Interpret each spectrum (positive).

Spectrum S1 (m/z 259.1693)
69.0696	26	C5H9+ (C12H14O2 lost)
97.1013	26	C7H13+ (C10H10O2 lost)
111.1173	100	C8H15+ (C9H8O2 lost)
157.1234	29	C9H17O2+ (C8H6 lost)
185.1526	27
212.2378	14
213.1498	41
233.9032	16
240.2309	19
257.1733	22
Annotation: Ion formula probably C17H23O2+. Retention time: 40.7 min.

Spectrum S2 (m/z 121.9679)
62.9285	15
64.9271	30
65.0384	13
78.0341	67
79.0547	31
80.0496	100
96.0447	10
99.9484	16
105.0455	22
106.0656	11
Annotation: No confident match or formula. Retention time: 40.8 min.

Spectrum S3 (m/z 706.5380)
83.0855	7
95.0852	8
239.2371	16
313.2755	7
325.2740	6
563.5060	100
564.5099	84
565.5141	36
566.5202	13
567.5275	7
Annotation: Candidate ion formulas, none certain: C38H77NO8P+ (score 0.77, explains 91%). If right, neutral C38H76NO8P, [M+H]+. If C38H77NO8P+: fragments: 564.5099 C32H71NO4P+, 563.5060 C36H67O4+, 325.2740 C20H37O3+, 313.2755 C19H37O3+, 239.2371 C16H31O+, 95.0852 C7H11+, 83.0855 C6H11+. Retention time: 40.8 min.

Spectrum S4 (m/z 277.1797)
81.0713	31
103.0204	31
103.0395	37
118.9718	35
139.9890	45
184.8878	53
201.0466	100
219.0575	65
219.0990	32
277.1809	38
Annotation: Fragments with one fitting formula: 103.0395 C4H7O3+. Retention time: 40.9 min.

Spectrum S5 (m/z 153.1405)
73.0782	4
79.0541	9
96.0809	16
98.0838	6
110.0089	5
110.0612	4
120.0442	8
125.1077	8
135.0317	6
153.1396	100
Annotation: Fragments with one fitting formula: 125.1077 C7H13N2+, 96.0809 C6H10N+, 79.0541 C6H7+. Retention time: 40.9 min.

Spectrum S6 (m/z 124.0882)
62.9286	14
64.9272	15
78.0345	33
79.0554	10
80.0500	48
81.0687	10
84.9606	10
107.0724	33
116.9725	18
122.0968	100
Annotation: Fragments with one fitting formula: 80.0500 C5H6N+, 79.0554 C6H7+, 78.0345 C5H4N+. Retention time: 41.0 min.

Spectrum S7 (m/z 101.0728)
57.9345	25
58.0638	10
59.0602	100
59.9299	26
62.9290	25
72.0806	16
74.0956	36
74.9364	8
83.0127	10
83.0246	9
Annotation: Not annotated. Retention time: 41.0 min.

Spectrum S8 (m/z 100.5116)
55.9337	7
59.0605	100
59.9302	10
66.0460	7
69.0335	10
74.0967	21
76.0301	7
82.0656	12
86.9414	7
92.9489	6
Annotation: Unknown. Retention time: 41.1 min.

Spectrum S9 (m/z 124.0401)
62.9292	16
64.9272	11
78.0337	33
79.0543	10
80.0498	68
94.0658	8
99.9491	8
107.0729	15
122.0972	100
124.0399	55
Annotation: Precursor loses CO2 to 80.0498, CH2O2 to 78.0337. Fragments with one fitting formula: 80.0498 C5H6N+, 78.0337 C5H4N+. Retention time: 41.2 min.

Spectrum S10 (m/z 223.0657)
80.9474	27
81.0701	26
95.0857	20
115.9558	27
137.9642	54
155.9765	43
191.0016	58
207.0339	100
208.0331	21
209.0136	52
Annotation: Fragments with one fitting formula: 81.0701 C6H9+. Retention time: 41.3 min.

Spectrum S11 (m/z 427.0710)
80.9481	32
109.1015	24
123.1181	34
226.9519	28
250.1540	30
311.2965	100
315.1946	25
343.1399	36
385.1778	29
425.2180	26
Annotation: Fragments with one fitting formula: 123.1181 C9H15+, 109.1015 C8H13+. Retention time: 41.3 min.

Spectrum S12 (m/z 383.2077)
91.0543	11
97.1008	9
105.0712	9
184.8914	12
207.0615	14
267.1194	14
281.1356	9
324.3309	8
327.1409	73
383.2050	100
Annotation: Fragments with one fitting formula: 97.1008 C7H13+, 91.0543 C7H7+. Often a marker: 91.0543 (benzyl or tropylium); isomers are possible. Retention time: 41.4 min.

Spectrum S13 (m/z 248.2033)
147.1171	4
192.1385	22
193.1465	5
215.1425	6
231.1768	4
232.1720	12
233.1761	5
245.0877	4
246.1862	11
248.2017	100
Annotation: Precursor loses NH3 to 231.1768. Retention time: 41.5 min.

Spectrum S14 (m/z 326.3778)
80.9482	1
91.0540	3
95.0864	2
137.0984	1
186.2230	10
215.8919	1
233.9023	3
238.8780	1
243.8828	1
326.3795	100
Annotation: Tentatively Didecyl-dimethylammonium, CCCCCCCCCC[N+](C)(C)CCCCCCCCCC or a related isomer (C22H48N, [M]+). Retention time: 41.6 min.

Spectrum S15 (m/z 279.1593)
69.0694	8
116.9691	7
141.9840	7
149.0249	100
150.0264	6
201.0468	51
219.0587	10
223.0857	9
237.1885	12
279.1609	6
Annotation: Likely formula C16H22O4 ([M+H]+, ion C16H23O4+). Much of the strong signal is not assigned to this ion. Retention time: 41.6 min.

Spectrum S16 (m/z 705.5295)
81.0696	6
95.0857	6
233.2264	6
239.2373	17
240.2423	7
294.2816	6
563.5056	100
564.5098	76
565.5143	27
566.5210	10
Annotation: Precursor loses C2H8NO4P to 564.5098. Fragments with one fitting formula: 95.0857 C7H11+, 81.0696 C6H9+. Retention time: 41.6 min.

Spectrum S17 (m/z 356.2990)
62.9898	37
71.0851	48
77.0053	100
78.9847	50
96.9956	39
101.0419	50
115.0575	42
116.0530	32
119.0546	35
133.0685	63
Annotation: Fragments with one fitting formula: 71.0851 C5H11+. Retention time: 41.7 min.

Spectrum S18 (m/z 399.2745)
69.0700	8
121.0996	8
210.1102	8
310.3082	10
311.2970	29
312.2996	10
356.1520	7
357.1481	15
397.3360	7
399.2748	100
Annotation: Fragments with one fitting formula: 69.0700 C5H9+. Retention time: 41.9 min.

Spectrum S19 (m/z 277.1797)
79.0545	8	C6H7+ (C11H18O3 lost)
80.9475	9
116.9762	6
121.0302	9
149.0237	100	C8H5O3+ (C9H20 lost)
150.0275	10
182.0710	7
201.0463	14
219.0584	17
234.0753	5
Annotation: Likely formula C17H24O3 ([M+H]+, ion C17H25O3+). Retention time: 41.9 min.

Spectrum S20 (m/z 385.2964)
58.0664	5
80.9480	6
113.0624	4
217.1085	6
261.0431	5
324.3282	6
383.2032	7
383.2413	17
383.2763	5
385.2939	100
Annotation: Not annotated. Retention time: 42.0 min.

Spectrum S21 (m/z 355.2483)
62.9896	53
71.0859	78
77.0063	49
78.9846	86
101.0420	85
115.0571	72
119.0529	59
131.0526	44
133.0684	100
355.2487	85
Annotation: Fragments with one fitting formula: 71.0859 C5H11+. Retention time: 42.0 min.

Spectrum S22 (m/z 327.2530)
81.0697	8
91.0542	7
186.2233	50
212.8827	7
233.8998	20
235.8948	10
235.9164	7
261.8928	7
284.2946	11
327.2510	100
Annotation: Fragments with one fitting formula: 91.0542 C7H7+, 81.0697 C6H9+. Retention time: 42.0 min.

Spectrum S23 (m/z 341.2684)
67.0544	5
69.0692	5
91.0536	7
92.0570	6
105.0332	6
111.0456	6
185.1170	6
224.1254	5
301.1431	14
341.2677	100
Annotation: Fragments with one fitting formula: 69.0692 C5H9+, 67.0544 C5H7+. Retention time: 42.1 min.

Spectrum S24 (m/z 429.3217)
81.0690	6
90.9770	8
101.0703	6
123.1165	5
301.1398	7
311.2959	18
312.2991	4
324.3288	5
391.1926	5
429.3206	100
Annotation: Fragments with one fitting formula: 123.1165 C9H15+, 101.0703 C4H9N2O+. Retention time: 42.1 min.

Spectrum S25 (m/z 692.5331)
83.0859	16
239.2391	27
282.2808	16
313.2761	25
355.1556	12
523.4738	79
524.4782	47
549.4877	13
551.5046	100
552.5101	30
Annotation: Fragments with one fitting formula: 83.0859 C6H11+. Retention time: 42.2 min.

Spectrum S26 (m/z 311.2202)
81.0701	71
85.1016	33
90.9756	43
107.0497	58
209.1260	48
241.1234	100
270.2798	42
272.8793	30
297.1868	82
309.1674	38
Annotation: Fragments with one fitting formula: 107.0497 C7H7O+, 85.1016 C6H13+, 81.0701 C6H9+. Retention time: 42.2 min.

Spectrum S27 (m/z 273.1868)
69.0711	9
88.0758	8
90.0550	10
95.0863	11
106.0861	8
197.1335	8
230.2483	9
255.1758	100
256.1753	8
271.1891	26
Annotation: Precursor loses H2O to 255.1758. Fragments with one fitting formula: 95.0863 C7H11+. Retention time: 42.2 min.

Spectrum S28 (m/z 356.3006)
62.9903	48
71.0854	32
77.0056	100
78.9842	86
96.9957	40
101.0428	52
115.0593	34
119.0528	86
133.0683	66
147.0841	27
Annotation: Fragments with one fitting formula: 71.0854 C5H11+. Retention time: 42.3 min.

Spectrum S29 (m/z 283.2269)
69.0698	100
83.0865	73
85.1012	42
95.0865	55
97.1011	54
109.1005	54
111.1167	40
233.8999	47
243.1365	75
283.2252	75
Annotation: The ion is C17H31O3+. Retention time: 42.3 min.

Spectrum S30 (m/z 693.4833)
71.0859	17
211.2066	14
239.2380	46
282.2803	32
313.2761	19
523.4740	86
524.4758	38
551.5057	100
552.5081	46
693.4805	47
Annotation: Fragments with one fitting formula: 71.0859 C5H11+. Retention time: 42.3 min.

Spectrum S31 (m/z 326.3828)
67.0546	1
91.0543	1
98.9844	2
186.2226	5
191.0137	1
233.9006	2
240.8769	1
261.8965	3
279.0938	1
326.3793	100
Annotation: Fragments with one fitting formula: 91.0543 C7H7+, 67.0546 C5H7+. Often a marker: 91.0543 (benzyl or tropylium); isomers are possible. Retention time: 42.4 min.

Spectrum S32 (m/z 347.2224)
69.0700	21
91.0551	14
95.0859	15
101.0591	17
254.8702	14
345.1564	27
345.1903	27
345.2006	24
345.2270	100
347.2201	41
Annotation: Fragments with one fitting formula: 95.0859 C7H11+, 91.0551 C7H7+, 69.0700 C5H9+. Retention time: 42.4 min.

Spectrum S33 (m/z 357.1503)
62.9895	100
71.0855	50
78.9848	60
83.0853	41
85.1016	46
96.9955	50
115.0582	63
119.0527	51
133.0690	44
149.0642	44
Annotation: Fragments with one fitting formula: 85.1016 C6H13+, 83.0853 C6H11+, 71.0855 C5H11+. Retention time: 42.5 min.

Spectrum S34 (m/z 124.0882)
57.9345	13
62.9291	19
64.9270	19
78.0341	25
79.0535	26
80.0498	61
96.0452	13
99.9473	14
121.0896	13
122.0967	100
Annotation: Fragments with one fitting formula: 80.0498 C5H6N+, 78.0341 C5H4N+. Retention time: 42.5 min.

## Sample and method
Instrument: maXis
Sample metadata: run type: blank
Title: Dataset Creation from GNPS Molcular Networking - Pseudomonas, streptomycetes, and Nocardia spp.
